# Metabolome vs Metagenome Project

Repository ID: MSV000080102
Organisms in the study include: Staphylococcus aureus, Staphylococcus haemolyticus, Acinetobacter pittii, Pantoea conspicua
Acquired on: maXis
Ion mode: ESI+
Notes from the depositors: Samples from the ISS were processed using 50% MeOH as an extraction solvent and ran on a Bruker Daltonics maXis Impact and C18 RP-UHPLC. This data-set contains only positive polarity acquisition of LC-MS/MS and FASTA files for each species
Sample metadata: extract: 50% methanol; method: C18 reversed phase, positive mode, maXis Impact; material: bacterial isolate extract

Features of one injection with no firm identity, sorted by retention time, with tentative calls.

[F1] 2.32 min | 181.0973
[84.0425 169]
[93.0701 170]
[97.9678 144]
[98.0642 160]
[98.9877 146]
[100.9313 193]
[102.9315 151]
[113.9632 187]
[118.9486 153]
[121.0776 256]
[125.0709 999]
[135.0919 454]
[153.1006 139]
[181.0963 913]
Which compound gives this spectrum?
Composition C9H13N2O2+; not identified further. Some main peaks are unassigned, so the spectrum may be mixed.

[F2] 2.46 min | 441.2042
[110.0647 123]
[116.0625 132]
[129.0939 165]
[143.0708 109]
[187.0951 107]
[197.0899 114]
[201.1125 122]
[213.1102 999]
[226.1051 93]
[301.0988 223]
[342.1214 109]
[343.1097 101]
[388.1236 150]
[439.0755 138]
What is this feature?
Low-mass fragments fit 143.0708 C7H11O3+.

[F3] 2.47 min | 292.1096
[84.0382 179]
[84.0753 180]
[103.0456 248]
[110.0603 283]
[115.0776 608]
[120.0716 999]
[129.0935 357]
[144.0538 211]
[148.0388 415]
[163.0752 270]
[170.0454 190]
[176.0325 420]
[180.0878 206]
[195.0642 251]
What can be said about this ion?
Low-mass fragments fit 110.0603 C6H8NO+.

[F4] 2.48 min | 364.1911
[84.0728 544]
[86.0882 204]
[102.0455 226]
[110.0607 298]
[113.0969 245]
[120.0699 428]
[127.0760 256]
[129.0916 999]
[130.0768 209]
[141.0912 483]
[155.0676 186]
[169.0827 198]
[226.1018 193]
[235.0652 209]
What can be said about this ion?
Tentative composition C23H26NO3+. Some main peaks are unassigned, so the spectrum may be mixed.

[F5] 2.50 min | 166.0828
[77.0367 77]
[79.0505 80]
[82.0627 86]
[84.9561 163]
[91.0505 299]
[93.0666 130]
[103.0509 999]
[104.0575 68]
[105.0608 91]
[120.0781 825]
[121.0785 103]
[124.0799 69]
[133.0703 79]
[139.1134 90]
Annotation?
Losses from the precursor: CH2O2 to 120.0781, C2H5NO2 to 91.0505.

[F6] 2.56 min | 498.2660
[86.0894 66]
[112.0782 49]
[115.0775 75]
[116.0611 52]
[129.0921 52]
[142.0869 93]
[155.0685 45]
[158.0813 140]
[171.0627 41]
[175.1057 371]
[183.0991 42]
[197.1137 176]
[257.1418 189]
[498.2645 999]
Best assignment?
Low-mass fragments fit 158.0813 C7H12NO3+, 142.0869 C7H12NO2+.

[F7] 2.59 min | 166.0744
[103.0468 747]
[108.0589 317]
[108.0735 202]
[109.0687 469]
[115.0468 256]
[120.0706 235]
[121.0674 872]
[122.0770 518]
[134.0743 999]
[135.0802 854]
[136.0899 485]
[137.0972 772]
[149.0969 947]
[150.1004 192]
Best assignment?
Unknown.

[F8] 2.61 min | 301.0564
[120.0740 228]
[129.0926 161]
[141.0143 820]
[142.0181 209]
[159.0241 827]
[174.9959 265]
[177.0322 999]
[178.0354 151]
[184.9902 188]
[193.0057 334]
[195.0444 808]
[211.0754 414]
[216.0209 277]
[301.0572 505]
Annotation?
Formula candidates: C10H13ClF3N2O3+, score 0.50. The first would be C10H12ClF3N2O3 as [M+H]+. Assuming C10H13ClF3N2O3+: fragment formulas: 216.0209 C9H8ClFNO2+, 193.0057 C7H7ClFO3+, 184.9902 C7H3ClFN2O+, 177.0322 C7H10ClO3+.

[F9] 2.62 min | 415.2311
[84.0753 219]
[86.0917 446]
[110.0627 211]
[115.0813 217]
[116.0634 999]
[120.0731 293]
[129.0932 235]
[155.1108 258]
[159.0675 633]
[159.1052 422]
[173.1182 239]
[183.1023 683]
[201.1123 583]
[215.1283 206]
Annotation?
Not annotated.

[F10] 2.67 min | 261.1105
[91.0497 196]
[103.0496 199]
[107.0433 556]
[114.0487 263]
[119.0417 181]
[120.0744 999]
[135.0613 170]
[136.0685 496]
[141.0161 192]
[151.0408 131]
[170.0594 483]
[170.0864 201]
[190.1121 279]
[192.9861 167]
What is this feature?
Low-mass fragments fit 103.0496 C3H7N2O2+.

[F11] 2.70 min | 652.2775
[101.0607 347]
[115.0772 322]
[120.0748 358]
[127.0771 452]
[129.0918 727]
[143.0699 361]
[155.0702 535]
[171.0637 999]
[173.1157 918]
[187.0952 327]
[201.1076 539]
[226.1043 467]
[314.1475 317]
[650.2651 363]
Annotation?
Low-mass fragments fit 129.0918 C7H13O2+.

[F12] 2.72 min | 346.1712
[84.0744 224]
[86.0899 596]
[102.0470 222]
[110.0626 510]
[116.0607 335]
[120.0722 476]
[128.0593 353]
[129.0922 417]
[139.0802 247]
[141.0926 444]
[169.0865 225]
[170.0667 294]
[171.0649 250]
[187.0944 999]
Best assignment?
No annotation.

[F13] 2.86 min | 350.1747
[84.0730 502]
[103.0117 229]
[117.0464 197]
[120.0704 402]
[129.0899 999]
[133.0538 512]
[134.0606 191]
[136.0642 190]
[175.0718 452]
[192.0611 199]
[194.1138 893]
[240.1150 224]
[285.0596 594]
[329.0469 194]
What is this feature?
Unknown.

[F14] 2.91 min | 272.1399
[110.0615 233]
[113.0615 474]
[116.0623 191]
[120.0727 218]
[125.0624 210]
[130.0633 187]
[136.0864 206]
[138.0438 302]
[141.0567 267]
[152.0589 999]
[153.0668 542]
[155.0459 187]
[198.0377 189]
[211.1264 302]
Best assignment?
Low-mass fragments fit 136.0864 C7H10N3+.

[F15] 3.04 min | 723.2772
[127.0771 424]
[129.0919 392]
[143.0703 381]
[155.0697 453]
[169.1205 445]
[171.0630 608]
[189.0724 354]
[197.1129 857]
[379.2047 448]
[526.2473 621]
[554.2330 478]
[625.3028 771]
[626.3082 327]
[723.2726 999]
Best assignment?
Low-mass fragments fit 143.0703 C7H11O3+.

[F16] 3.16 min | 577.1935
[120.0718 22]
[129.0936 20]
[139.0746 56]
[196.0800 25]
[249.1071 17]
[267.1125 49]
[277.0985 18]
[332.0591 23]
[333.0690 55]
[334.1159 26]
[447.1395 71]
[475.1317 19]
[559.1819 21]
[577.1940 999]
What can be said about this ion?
Losses from the precursor: H2O to 559.1819. Formula candidates: C29H29N4O9+, score 0.13.

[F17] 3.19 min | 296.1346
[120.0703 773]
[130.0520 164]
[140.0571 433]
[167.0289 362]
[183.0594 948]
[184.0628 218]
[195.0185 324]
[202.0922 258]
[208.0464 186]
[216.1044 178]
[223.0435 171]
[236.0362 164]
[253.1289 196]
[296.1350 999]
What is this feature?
Losses from the precursor: HNCO to 253.1289.

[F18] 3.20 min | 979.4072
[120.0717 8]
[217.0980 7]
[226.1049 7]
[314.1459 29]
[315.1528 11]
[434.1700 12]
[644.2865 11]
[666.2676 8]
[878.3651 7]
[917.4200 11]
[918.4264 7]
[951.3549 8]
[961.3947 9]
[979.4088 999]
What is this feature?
Losses from the precursor: H2O to 961.3947.

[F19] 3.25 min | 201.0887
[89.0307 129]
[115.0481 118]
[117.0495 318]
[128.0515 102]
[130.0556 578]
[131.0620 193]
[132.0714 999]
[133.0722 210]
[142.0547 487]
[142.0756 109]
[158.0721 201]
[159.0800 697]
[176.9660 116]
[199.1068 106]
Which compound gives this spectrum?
No confident match or formula.

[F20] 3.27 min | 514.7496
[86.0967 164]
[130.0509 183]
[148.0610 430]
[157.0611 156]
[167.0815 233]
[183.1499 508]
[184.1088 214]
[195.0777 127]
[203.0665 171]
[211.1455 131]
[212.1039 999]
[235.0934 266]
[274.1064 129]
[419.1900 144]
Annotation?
Low-mass fragments fit 86.0967 C5H12N+.

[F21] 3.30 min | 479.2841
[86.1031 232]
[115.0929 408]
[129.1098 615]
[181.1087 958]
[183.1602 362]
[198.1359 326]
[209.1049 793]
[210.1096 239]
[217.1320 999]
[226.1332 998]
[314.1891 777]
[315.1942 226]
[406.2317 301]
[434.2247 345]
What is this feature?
Losses from the precursor: C2H7N to 434.2247.

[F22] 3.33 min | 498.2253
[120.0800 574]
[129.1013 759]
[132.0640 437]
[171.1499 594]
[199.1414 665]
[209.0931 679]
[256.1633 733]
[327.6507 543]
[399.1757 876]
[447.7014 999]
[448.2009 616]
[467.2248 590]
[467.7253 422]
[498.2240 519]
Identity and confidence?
Low-mass fragments fit 171.1499 C9H19N2O+, 120.0800 C8H10N+.

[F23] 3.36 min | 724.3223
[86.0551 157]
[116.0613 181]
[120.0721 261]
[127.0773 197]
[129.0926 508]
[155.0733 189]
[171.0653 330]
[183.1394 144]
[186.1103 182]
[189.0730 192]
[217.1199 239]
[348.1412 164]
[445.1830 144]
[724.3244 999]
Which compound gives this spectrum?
No annotation.

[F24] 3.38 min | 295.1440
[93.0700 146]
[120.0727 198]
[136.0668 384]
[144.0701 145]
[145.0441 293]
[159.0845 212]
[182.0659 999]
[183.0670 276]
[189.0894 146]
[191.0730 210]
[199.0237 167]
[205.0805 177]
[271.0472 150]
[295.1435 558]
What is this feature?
Low-mass fragments fit 93.0700 C7H9+.

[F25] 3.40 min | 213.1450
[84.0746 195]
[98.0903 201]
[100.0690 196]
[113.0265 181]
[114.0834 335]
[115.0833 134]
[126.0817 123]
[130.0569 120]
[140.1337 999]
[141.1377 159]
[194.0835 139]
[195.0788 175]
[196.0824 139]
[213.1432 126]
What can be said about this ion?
No confident match or formula.

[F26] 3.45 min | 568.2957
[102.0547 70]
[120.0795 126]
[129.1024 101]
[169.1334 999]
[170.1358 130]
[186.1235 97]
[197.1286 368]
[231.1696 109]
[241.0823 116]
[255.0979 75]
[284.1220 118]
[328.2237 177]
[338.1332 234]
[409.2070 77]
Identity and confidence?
Likely formula C26H41N5O9 ([M+H]+, ion C26H42N5O9+). Likely class: Polypeptides. Confidence 0.76.
Peak formulas, by exact mass: 102.0547: C4H8NO2+ | 129.1024: C6H13N2O+ | 169.1334: C9H17N2O+ | 186.1235: C8H16N3O2+ | 197.1286: C10H17N2O2+ | 231.1696: C11H23N2O3+ | 241.0823: C10H13N2O5+ | 255.0979: C11H15N2O5+ | 284.1220: C12H18N3O5+ | 328.2237: C16H30N3O4+ | 338.1332: C15H20N3O6+ | 409.2070: C19H29N4O6+ (C7H13NO3 lost)

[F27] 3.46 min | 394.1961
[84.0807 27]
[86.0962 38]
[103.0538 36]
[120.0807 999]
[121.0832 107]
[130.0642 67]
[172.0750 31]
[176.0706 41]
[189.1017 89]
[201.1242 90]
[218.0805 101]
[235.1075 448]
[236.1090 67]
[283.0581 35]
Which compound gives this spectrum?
Tentatively Leu-Phe-Asp, CC(C)CC(N)C(=O)NC(Cc1ccccc1)C(=O)NC(CC(=O)O)C(=O)O or a related isomer (C19H27N3O6, [M+H]+). Confidence 0.51.
Peak formulas, by exact mass: 120.0807: C8H10N+ | 130.0642: C9H8N+ | 176.0706: C10H10NO2+ | 189.1017: C11H13N2O+ | 201.1242: C9H17N2O3+ (C10H11NO3 lost) | 218.0805: C12H12NO3+ (C7H16N2O3 lost) | 235.1075: C12H15N2O3+ (C7H13NO3 lost)

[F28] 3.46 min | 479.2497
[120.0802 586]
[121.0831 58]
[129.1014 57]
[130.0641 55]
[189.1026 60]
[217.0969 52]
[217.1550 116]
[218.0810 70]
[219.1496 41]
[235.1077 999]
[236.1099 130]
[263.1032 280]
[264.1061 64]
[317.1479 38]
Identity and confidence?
Tentatively Asp-Phe-Val-Val, CC(C)C(NC(=O)C(NC(=O)C(Cc1ccccc1)NC(=O)C(N)CC(=O)O)C(C)C)C(=O)O or a related isomer (C23H34N4O7, [M+H]+). Likely class: Polypeptides. Confidence 0.66.
Possible structures for C23H34N4O7 [M+H]+ (probability): Asp-Phe-Val-Val, CC(C)C(NC(=O)C(NC(=O)C(Cc1ccccc1)NC(=O)C(N)CC(=O)O)C(C)C)C(=O)O 0.66 | something else 0.34
Peak formulas, by exact mass: 120.0802: C8H10N+ | 129.1014: C6H13N2O+ | 130.0641: C9H8N+ | 189.1026: C11H13N2O+ | 217.0969: C12H13N2O2+ | 217.1550: C10H21N2O3+ | 218.0810: C12H12NO3+ | 219.1496: C13H19N2O+ | 235.1077: C12H15N2O3+ | 263.1032: C13H15N2O4+

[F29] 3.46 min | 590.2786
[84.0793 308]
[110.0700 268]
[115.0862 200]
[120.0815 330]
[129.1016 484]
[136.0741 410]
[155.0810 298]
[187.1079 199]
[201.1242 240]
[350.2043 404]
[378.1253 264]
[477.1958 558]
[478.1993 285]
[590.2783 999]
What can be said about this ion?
Likely formula C26H41N5O9 ([M+Na]+, ion C26H41N5NaO9+). This ion alone may not settle the call. Confidence 0.74.
Peak formulas, by exact mass: 115.0862: C5H11N2O+ | 120.0815: C8H10N+ | 129.1016: C6H13N2O+ | 155.0810: C7H11N2O2+ | 590.2783: precursor
